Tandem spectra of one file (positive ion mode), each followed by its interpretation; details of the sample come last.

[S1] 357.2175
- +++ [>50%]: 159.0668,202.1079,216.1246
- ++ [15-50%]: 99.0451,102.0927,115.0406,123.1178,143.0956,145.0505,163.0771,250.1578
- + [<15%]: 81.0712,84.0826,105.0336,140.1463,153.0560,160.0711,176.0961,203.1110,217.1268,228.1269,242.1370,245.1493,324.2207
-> Probably not a sample metabolite as such: magnesium adduct ion, MgC17H34N2O2Cl+. RT = 211 s

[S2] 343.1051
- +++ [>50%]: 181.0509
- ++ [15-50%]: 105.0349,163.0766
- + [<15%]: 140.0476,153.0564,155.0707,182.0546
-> Tentatively COc1cc(C(=O)OCC2OC(O)C(O)C(O)C2O)cc(OC)c1O or a related isomer (C15H20O10, [M+H-H2O]+). Class: Tannins. RT = 198 s.
Peak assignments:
105.0349 C7H5O+
153.0564 C8H9O3+
155.0707 C8H11O3+
163.0766 C10H11O2+
181.0509 C9H9O4+
Possible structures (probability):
53% COc1cc(C(=O)OCC2OC(O)C(O)C(O)C2O)cc(OC)c1O as [M+H-H2O]+
9% Benzoic acid + 1O, 2MeO, O-Hex, COc1cc(C(=O)OC2OC(CO)C(O)C(O)C2O)cc(OC)c1O as [M+H-H2O]+
3% COc1cc2cc(OC)c1OC1OC(COC2=O)C(O)C(O)C1O as [M+H]+
35% not listed

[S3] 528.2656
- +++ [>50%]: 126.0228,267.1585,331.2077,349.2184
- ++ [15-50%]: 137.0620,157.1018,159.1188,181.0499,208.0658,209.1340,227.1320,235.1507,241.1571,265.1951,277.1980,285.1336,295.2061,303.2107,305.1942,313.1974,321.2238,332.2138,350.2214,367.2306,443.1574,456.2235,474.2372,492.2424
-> C26H42NO8S+; most likely C26H41NO8S as [M+H]+. No structure assigned. Class: Steroids and steroid derivatives. This scan alone may not settle the call. RT = 208 s.
Peak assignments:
126.0228 C2H8NO3S+
157.1018 C12H13+
159.1188 C12H15+
181.0499 C9H9O4+
208.0658 C7H14NO4S+
209.1340 C16H17+
241.1571 C17H21O+
265.1951 C20H25+
267.1585 C15H23O4+
295.2061 C21H27O+
303.2107 C23H27+
456.2235 C26H34NO4S+ (H8O4 lost)
474.2372 C26H36NO5S+ (3 H2O lost)
492.2424 C26H38NO6S+ (2 H2O lost)

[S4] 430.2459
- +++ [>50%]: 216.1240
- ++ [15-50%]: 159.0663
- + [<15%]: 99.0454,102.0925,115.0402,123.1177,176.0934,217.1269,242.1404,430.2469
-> [M+H]+ of C21H35NO8, probably COC(=O)CCC(=O)OCCN1C(C)(C)CC(OC(=O)CCC(=O)OC)CC1(C)C. Class: Carboxylic acids and derivatives. RT = 206 s.
Peak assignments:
99.0454 C5H7O2+
102.0925 C5H12NO+
115.0402 C5H7O3+ from *C(=O)CCC(=O)OC
123.1177 C9H15+
159.0663 C7H11O4+ from *CCOC(=O)CCC(=O)OC
176.0934 C7H14NO4+
216.1240 C10H18NO4+
242.1404 C12H20NO4+
430.2469 C21H36NO8+ precursor
Possible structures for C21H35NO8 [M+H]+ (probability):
78% COC(=O)CCC(=O)OCCN1C(C)(C)CC(OC(=O)CCC(=O)OC)CC1(C)C
22% not listed

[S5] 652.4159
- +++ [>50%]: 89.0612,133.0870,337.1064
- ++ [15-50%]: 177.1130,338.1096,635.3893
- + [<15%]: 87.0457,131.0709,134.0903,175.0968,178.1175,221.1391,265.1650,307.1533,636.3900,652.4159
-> [M+NH4]+ of C28H58O15; best candidate, uncertain: HO-PEG14-OH, OCCOCCOCCOCCOCCOCCOCCOCCOCCOCCOCCOCCOCCOCCO. Class: Organooxygen compounds. RT = 209 s.
Peak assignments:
87.0457 C4H7O2+
89.0612 C4H9O2+
131.0709 C6H11O3+
133.0870 C6H13O3+
175.0968 C8H15O4+
177.1130 C8H17O4+
221.1391 C10H21O5+
265.1650 C12H25O6+
307.1533 C17H23O5+
635.3893 C28H59O15+ (NH3 lost)
652.4159 C28H62NO15+ precursor
Possible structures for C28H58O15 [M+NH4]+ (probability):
60% HO-PEG14-OH, OCCOCCOCCOCCOCCOCCOCCOCCOCCOCCOCCOCCOCCOCCO
40% not listed

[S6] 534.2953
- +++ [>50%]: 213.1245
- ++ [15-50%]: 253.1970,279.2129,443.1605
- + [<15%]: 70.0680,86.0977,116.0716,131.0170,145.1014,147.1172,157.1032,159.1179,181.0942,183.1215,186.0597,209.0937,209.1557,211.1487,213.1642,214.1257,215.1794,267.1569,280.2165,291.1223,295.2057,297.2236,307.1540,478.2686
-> Low-mass fragments fit 116.0716 C5H10NO2+, 86.0977 C5H12N+. RT = 208 s

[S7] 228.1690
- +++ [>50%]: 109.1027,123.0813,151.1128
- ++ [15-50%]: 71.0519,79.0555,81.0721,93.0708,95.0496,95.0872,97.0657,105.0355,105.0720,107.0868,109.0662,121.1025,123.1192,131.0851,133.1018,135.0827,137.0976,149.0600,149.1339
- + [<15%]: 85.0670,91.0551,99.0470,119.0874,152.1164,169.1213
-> C13H23O3+; most likely C13H22O3 as [M+H]+. No structure assigned. The selected precursor is its M+1 isotope peak. RT = 201 s

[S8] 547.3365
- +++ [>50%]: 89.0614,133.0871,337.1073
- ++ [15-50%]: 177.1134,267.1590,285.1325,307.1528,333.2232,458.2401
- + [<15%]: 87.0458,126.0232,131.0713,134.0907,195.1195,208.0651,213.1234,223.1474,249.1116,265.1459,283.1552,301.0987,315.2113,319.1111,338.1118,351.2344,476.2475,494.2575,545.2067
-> [M+H]+ of C24H50O13, probably dodecaethylene glycol, OCCOCCOCCOCCOCCOCCOCCOCCOCCOCCOCCOCCO. This scan alone may not settle the call. RT = 199 s.
Peak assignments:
87.0458 C4H7O2+
89.0614 C4H9O2+ from *CCOCCO
131.0713 C6H11O3+
133.0871 C6H13O3+ from *CCOCCOCCO
177.1134 C8H17O4+ from *CCOCCOCCOCCO
195.1195 C15H15+
223.1474 C17H19+
249.1116 C14H17O4+
265.1459 C15H21O4+
267.1590 C15H23O4+
283.1552 C15H23O5+
285.1325 C14H21O6+
Possible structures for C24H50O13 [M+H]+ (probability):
76% dodecaethylene glycol, OCCOCCOCCOCCOCCOCCOCCOCCOCCOCCOCCOCCO
6% OCCOCCOCCOCCOCCOCCCCOCCOCCOCCOCCOCCOO
18% not listed

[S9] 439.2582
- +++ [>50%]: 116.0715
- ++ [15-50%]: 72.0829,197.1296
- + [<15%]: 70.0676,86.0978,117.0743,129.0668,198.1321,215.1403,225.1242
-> C21H35N4O6+; most likely C21H34N4O6 as [M+H]+. No structure assigned. This scan alone may not settle the call. RT = 204 s.
Peak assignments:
72.0829 C4H10N+
86.0978 C5H12N+
116.0715 C5H10NO2+
129.0668 C5H9N2O2+
197.1296 C10H17N2O2+
215.1403 C10H19N2O3+
225.1242 C11H17N2O3+

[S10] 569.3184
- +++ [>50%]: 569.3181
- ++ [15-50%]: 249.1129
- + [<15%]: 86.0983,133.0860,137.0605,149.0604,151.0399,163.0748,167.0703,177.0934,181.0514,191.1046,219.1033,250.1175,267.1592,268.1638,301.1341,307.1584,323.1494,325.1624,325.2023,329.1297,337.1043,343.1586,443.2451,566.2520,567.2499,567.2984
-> [M+Na]+ of C24H50O13; best candidate, uncertain: dodecaethylene glycol, OCCOCCOCCOCCOCCOCCOCCOCCOCCOCCOCCOCCO. This ion alone may not settle the call. RT = 202 s.
Peak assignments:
133.0860 C6H13O3+
137.0605 C8H9O2+
149.0604 C9H9O2+
151.0399 C8H7O3+
177.0934 C11H13O2+
181.0514 C9H9O4+
219.1033 C13H15O3+
307.1584 C17H23O5+
343.1586 C13H27O10+
443.2451 C19H39O11+
569.3181 C24H50NaO13+ precursor

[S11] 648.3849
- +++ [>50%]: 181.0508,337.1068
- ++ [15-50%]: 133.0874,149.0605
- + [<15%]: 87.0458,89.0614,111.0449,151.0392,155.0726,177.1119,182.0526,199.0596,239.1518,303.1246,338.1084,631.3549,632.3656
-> C28H58NO15+; most likely C28H54O15 as [M+NH4]+. No structure assigned. RT = 203 s.
Peak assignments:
87.0458 C4H7O2+
89.0614 C4H9O2+
111.0449 C6H7O2+
133.0874 C6H13O3+
149.0605 C9H9O2+
151.0392 C8H7O3+
155.0726 C8H11O3+
177.1119 C8H17O4+
181.0508 C9H9O4+
199.0596 C9H11O5+
239.1518 C10H23O6+
303.1246 C17H19O5+
337.1068 C20H17O5+
631.3549 C28H55O15+ (NH3 lost)
Possible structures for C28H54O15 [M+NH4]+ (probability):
4% O=C(O)CCCCC(=O)OCCOCCOCCOCCOCCOCCOCCOCCOCCOCCOCCO
3% OCCOCCOCCOCCOCCOCCOC1COC2C(OCCOCCOCCOCCOCCO)COC12 (in silico)
3% O=C(CCCCC(=O)OCCOCCOCCOCCOCCOCCO)OCCOCCOCCOCCOCCO (in silico)
90% not listed

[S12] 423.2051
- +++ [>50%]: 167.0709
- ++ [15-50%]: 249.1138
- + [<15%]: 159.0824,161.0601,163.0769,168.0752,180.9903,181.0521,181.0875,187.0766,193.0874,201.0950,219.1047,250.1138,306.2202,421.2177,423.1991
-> C22H31O8+; most likely C22H30O8 as [M+H]+. No structure assigned. This scan alone may not settle the call. RT = 199 s.
Peak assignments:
159.0824 C11H11O+
161.0601 C10H9O2+
163.0769 C10H11O2+
167.0709 C9H11O3+
181.0521 C9H9O4+
181.0875 C10H13O3+
187.0766 C12H11O2+
193.0874 C11H13O3+
219.1047 C13H15O3+
249.1138 C14H17O4+
423.1991 C22H31O8+ precursor
Possible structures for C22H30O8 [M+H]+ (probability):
46% 5,5'-Dimethoxysecoisolariciresinol, COc1cc(CC(CO)C(CO)Cc2cc(OC)c(O)c(OC)c2)cc(OC)c1O
3% COc1cc(CC(O)C(O)CC(O)CCc2cc(OC)c(O)c(OC)c2)ccc1O
51% not listed

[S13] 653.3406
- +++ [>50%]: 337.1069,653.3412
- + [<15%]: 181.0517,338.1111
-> Tentative composition C28H54NaO15+. This ion alone may not settle the call. RT = 203 s.
Peak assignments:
181.0517 C9H9O4+
653.3412 C28H54NaO15+ precursor

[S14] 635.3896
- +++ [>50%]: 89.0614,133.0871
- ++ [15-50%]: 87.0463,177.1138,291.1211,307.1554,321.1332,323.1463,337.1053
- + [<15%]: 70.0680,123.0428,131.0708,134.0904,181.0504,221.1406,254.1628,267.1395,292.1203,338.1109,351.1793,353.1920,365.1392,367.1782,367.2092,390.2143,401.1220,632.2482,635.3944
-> [M+H]+ of C28H58O15, probably HO-PEG14-OH, OCCOCCOCCOCCOCCOCCOCCOCCOCCOCCOCCOCCOCCOCCO. Class: Organooxygen compounds. RT = 209 s.
Peak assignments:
89.0614 C4H9O2+ from *CCOCCO
123.0428 C7H7O2+
131.0708 C6H11O3+
133.0871 C6H13O3+ from *CCOCCOCCO
177.1138 C8H17O4+ from *CCOCCOCCOCCO
181.0504 C9H9O4+
221.1406 C10H21O5+ from *CCOCCOCCOCCOCCO
267.1395 C18H19O2+
307.1554 C17H23O5+
321.1332 C17H21O6+
635.3944 C28H59O15+ precursor
Possible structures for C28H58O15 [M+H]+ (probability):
79% HO-PEG14-OH, OCCOCCOCCOCCOCCOCCOCCOCCOCCOCCOCCOCCOCCOCCO
21% not listed

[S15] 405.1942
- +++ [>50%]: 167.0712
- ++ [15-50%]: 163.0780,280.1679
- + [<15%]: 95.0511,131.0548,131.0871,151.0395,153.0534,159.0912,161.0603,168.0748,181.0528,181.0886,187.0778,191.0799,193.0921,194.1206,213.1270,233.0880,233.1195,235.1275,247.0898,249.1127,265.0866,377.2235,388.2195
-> Tentative composition C22H29O7+. RT = 198 s.
Peak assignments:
95.0511 C6H7O+
131.0871 C10H11+
151.0395 C8H7O3+
153.0534 C8H9O3+
161.0603 C10H9O2+
167.0712 C9H11O3+
181.0886 C10H13O3+
187.0778 C12H11O2+
213.1270 C15H17O+
233.1195 C14H17O3+
249.1127 C14H17O4+
Possible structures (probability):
16% COc1cc(CCC(=O)CC(O)CCc2cc(OC)c(O)c(OC)c2)ccc1O as [M+H]+
3% 5,5'-Dimethoxysecoisolariciresinol, COc1cc(CC(CO)C(CO)Cc2cc(OC)c(O)c(OC)c2)cc(OC)c1O as [M+H-H2O]+
81% not listed

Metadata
Species: Homo sapiens
Mass spectrometer: maXis
Preparation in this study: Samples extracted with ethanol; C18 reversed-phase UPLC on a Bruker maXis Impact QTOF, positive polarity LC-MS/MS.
Method: C18 RP-UPLC maXis Impact positive mode
Clinical group: healthy late preterm infant
Material: feces
